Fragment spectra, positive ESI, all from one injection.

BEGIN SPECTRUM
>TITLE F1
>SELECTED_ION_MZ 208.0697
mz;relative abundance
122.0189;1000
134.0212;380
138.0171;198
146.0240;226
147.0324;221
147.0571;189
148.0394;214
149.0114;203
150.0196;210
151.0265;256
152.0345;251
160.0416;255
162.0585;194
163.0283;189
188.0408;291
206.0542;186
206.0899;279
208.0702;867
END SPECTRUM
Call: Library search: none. No formula scored well. It comes off at 145 s.

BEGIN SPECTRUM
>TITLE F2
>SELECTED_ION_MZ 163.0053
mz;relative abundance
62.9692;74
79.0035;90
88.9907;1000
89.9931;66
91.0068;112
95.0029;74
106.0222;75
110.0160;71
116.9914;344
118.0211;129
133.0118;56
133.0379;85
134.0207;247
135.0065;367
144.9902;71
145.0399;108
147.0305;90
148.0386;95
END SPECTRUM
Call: Reads as metal adduct ion. Confidence 0.52. It comes off at 80 s.

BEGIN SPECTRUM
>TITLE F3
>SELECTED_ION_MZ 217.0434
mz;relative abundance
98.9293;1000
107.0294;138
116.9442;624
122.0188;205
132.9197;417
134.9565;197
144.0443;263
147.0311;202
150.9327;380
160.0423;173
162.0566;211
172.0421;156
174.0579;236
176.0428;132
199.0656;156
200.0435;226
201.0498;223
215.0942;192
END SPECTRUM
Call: Reads as inorganic or metal-containing ion. A better scan would help confirm this. Confidence 0.78. It comes off at 132 s.

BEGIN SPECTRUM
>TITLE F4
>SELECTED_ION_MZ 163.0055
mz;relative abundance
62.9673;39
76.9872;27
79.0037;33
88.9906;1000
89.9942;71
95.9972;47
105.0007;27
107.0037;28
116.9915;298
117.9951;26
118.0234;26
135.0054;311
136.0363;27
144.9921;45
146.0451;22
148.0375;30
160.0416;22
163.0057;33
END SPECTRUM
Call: Reads as metal adduct ion. Confidence 0.52. It comes off at 110 s.

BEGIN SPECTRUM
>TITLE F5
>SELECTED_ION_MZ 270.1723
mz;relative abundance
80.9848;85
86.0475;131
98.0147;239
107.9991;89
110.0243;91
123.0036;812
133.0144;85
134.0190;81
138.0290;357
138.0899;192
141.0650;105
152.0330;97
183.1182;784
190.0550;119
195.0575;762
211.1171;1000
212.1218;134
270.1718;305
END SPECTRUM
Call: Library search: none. No formula scored well. Low-mass fragments fit 110.0243 C5H4NO2+. It comes off at 62 s.

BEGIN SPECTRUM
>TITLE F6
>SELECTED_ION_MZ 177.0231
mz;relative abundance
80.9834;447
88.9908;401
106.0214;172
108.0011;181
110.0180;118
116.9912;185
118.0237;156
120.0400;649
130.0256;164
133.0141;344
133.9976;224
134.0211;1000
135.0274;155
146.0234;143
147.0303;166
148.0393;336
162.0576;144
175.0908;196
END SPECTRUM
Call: Probably not a sample metabolite as such: calcium adduct ion, CaC5H12NOCl+. Confidence 0.59. It comes off at 152 s.

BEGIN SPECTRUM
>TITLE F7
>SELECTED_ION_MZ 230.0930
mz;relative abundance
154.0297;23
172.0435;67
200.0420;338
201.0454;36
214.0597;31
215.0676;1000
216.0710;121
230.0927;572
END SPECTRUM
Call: Best ion formula, uncertain: C12H12N3O2+. Confidence 0.66. It comes off at 53 s.
Peak assignments: 215.0676 = C11H9N3O2+• | 230.0927 = C12H12N3O2+ (precursor)

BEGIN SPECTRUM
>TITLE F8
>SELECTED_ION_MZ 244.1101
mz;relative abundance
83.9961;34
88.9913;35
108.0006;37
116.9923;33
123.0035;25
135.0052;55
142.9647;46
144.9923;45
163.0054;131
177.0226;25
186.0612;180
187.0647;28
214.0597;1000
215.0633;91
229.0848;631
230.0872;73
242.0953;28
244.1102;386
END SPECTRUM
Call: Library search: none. Candidate ion formulas, none certain: C13H14N3O2+, score 0.13. It comes off at 118 s.

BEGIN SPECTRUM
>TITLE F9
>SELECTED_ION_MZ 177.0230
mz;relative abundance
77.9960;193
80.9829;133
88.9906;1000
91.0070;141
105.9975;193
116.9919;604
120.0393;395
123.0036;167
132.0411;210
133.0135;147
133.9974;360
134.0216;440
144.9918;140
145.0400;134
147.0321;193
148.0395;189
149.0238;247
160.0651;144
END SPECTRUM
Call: Probably not a sample metabolite as such: calcium adduct ion, CaC5H12NOCl+. Confidence 0.59. It comes off at 158 s.

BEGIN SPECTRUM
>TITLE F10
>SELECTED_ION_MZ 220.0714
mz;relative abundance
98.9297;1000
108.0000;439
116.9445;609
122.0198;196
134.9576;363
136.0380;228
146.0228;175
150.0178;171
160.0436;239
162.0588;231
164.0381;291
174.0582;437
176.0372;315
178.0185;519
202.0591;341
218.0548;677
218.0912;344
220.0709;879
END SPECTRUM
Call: Ion C10H10N3O3+, likely [M+H]+ of C10H9N3O3; structure open. Some main peaks are unassigned, so the spectrum may be mixed. It comes off at 61 s.

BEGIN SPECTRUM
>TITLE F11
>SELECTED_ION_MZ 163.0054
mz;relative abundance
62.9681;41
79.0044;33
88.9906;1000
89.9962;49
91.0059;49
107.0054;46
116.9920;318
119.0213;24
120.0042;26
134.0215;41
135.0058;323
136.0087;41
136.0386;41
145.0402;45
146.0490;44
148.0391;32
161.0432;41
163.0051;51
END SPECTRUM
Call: Reads as metal adduct ion. Confidence 0.52. It comes off at 102 s.

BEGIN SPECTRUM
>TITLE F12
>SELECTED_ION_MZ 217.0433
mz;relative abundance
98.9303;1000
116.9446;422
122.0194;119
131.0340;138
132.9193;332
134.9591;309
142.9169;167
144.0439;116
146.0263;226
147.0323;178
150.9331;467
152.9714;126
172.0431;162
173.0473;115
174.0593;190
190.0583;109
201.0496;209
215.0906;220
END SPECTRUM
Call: Reads as inorganic or metal-containing ion. A better scan would help confirm this. Confidence 0.76. It comes off at 134 s.

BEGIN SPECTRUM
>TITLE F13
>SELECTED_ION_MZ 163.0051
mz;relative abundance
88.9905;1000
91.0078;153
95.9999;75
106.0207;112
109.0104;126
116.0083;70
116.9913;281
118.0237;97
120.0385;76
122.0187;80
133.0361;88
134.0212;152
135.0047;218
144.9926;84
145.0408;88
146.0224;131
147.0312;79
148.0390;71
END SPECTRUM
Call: Reads as metal adduct ion. Confidence 0.52. It comes off at 82 s.

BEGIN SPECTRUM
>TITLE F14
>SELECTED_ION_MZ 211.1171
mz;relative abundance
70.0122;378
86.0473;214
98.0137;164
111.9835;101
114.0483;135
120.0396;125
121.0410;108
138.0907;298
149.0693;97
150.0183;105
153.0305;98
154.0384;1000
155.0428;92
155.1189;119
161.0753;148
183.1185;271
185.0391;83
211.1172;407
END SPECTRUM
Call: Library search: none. No formula scored well. It comes off at 157 s.

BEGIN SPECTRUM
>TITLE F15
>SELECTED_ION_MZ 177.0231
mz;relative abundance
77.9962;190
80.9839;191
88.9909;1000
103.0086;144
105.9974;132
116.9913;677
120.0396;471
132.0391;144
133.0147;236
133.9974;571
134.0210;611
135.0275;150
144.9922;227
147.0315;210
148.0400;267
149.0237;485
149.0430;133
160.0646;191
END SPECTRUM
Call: Probably not a sample metabolite as such: calcium adduct ion, CaC5H12NOCl+. Confidence 0.59. It comes off at 156 s.

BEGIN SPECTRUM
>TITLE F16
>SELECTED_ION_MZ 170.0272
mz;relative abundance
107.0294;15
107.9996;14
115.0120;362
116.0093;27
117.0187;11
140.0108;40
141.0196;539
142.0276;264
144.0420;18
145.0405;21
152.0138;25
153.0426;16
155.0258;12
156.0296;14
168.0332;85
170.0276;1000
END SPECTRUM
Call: Probably not a sample metabolite as such: calcium adduct ion, CaC9H8N+. Confidence 0.57. It comes off at 159 s.

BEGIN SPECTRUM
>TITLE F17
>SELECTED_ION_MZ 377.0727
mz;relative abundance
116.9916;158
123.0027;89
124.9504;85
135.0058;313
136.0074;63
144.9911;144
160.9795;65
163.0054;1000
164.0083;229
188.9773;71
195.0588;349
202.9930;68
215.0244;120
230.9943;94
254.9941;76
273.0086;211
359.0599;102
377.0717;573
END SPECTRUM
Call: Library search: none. No formula scored well. Mass differences fit H2O to 359.0599. It comes off at 100 s.

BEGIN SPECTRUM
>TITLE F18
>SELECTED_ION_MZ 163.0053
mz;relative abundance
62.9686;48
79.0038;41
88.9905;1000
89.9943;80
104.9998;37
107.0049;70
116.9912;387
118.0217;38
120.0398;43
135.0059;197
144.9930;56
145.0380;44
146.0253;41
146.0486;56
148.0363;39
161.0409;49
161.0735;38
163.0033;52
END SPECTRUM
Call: Reads as metal adduct ion. Confidence 0.52. It comes off at 104 s.

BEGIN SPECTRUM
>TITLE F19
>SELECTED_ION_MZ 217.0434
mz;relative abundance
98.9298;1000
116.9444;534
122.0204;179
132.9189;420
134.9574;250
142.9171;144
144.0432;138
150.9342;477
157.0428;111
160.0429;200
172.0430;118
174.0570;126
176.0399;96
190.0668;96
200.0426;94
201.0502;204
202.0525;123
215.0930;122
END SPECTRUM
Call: Reads as inorganic or metal-containing ion. A better scan would help confirm this. Confidence 0.77. It comes off at 129 s.

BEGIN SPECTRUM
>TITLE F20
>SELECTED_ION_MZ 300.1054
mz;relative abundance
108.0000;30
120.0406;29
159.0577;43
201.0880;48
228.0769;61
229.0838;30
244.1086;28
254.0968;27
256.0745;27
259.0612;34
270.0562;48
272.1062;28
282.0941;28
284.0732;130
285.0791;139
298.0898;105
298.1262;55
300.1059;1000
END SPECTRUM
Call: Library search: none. No formula scored well. Mass differences fit H2O to 282.0941. It comes off at 154 s.

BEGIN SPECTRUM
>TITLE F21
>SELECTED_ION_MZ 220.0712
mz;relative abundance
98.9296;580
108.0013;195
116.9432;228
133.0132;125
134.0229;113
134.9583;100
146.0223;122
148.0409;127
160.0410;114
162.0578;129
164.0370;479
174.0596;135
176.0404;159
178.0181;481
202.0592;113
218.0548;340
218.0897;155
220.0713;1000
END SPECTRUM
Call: Ion C10H10N3O3+, likely [M+H]+ of C10H9N3O3; structure open. Some main peaks are unassigned, so the spectrum may be mixed. It comes off at 59 s.

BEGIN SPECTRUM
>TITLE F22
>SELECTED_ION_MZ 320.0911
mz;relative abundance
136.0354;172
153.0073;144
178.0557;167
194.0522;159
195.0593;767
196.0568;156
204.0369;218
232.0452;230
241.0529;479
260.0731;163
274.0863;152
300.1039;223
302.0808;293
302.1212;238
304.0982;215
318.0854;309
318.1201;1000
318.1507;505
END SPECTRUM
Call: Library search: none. No formula scored well. Mass differences fit H2O to 302.0808. It comes off at 129 s.

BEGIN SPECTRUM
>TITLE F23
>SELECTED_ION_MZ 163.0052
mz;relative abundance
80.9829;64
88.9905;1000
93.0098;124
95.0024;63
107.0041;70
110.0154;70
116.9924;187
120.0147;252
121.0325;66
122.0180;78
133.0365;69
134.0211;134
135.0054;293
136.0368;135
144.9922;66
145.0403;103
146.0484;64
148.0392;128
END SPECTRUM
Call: Reads as metal adduct ion. Confidence 0.54. It comes off at 76 s.

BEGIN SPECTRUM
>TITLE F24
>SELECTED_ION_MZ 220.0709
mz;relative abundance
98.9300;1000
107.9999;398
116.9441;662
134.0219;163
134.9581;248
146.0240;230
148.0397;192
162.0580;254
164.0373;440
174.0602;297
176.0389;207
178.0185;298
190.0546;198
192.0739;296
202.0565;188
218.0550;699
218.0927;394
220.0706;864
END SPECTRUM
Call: Ion C10H10N3O3+, likely [M+H]+ of C10H9N3O3; structure open. Some main peaks are unassigned, so the spectrum may be mixed. It comes off at 63 s.

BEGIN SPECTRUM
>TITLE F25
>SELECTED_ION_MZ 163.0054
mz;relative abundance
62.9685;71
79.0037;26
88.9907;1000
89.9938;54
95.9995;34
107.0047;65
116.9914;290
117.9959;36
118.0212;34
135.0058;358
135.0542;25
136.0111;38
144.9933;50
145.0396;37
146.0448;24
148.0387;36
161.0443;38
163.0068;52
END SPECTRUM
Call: Reads as metal adduct ion. Confidence 0.52. It comes off at 108 s.

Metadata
Acquired on: impact HD
This injection: material: ground coffee culture extract; time: day 1; run type: medium control; extract: 50% methanol in water
Study: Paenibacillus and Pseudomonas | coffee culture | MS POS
